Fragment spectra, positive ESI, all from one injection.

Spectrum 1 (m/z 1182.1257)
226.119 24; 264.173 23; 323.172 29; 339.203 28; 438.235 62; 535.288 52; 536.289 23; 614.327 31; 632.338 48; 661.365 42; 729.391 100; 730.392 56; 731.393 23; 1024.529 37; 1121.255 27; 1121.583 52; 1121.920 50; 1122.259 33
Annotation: Formula: undetermined. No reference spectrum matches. tR 4.5 min.

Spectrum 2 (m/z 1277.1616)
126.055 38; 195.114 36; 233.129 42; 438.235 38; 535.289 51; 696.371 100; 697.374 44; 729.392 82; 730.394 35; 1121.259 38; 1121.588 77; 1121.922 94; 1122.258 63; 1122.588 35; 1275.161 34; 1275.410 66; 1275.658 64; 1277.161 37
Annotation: Formula: undetermined. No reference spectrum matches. tR 4.6 min.

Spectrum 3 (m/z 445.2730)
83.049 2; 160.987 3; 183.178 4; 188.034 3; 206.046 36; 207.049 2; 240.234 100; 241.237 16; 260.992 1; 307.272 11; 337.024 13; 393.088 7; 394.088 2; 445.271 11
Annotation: Likely CCCCCCCCCCCC(=O)NCCC[N+](C)(C)CC(O)CS(=O)(=O)[O-] or a close isomer (C20H42N2O5S, [M+Na]+). Estimated probability 0.76. tR 5.2 min.
Chance of each structure for C20H42N2O5S [M+Na]+: CCCCCCCCCCCC(=O)NCCC[N+](C)(C)CC(O)CS(=O)(=O)[O-], p=0.76; something else, p=0.24
Assigned peaks: 445.271 = C20H42N2NaO5S+ (precursor); 307.272 = C17H36N2NaO+; 240.234 = C15H30NO+

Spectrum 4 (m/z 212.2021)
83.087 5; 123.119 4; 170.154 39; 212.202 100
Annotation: Ion C13H26NO+, likely [M+H]+ of C13H25NO; structure open. Estimated probability 0.88. tR 5.5 min.
Chance of each structure for C13H25NO [M+H]+: N-Ethyl-4-menthane-3-carboxamide, CCNC(=O)C1CC(C)CCC1C(C)C, p=0.44; something else, p=0.56
Assigned peaks: 212.202 = C13H26NO+ (precursor); 170.154 = C10H20NO+ loss of C3H6

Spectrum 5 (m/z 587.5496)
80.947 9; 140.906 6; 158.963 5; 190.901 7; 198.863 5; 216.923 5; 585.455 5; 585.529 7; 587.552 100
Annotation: Likely inorganic or metal-containing ion. Estimated probability 0.65. tR 10.9 min.

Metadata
Organism or sample type: Homo sapiens
MS platform: maXis
Material: saliva
Extract: methanol
Treatment: before tooth brushing
Time: time point 1
Method: Vials
Dataset: SEED - Saliva Metabolomics
